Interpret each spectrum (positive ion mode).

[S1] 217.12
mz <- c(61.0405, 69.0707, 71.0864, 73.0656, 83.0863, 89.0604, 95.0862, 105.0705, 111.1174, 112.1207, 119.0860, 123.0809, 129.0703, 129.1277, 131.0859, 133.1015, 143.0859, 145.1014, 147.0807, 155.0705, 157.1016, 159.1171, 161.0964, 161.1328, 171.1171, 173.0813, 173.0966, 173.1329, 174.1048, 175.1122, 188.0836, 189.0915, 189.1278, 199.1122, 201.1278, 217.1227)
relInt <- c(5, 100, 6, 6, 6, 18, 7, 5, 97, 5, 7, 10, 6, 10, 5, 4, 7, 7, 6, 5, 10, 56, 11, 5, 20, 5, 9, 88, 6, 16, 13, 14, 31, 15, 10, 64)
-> Low-mass fragments fit 161.1328 C12H17+, 145.1014 C11H13+, 143.0859 C11H11+, 129.1277 C8H17O+, 123.0809 C8H11O+, 119.0860 C9H11+, 111.1174 C8H15+, 95.0862 C7H11+, 89.0604 C4H9O2+, 83.0863 C6H11+, 73.0656 C4H9O+, 71.0864 C5H11+, 69.0707 C5H9+. Commonly read as 89.0604 (polyethylene glycol unit), though other structures fit. No formula scored well. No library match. RT 36.2 min.

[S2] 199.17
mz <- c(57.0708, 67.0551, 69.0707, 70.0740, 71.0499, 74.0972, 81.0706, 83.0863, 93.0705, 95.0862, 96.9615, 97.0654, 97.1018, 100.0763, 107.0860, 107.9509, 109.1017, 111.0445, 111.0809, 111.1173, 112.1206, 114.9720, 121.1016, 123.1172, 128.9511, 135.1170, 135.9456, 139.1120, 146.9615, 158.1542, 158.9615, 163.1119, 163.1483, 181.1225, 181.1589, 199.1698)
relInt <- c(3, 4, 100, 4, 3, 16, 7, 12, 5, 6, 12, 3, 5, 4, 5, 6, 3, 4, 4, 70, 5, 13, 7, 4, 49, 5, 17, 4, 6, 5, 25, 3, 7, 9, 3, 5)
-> Low-mass fragments fit 111.1173 C8H15+, 97.1018 C7H13+, 95.0862 C7H11+, 83.0863 C6H11+, 81.0706 C6H9+, 69.0707 C5H9+. No formula scored well. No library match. RT 36.2 min.

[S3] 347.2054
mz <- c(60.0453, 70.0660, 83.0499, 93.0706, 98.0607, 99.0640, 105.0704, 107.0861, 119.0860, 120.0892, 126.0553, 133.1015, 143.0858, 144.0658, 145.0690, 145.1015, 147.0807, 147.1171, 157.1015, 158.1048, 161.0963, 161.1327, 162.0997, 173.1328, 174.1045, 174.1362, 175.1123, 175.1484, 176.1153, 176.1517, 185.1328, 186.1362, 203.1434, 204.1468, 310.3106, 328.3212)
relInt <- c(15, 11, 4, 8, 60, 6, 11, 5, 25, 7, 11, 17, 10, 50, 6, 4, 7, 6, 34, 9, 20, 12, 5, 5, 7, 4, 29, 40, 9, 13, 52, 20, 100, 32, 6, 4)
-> Best ion formula, uncertain: C20H28NO4+. The selected precursor is its M+1 isotope peak. RT 36.2 min.

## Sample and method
Organism: Aspergillus aculeatus
MS platform: Q Exactive
Study: FAC-MS A terreus
Keywords: FAC-MS
MassIVE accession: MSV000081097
